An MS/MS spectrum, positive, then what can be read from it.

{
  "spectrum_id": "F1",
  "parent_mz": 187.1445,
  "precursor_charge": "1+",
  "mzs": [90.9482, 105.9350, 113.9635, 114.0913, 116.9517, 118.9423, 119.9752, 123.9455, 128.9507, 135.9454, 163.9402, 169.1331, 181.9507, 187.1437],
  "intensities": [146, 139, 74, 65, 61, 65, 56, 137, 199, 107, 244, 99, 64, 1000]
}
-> Ion formula probably C9H19N2O2+. Observed at 17 s.

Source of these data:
Acquired on: Q Exactive
Study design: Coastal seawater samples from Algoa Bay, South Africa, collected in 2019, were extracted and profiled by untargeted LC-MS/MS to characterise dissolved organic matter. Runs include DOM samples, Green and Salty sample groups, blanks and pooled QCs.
Run details: run type: blank; method: after instrument restart
Project: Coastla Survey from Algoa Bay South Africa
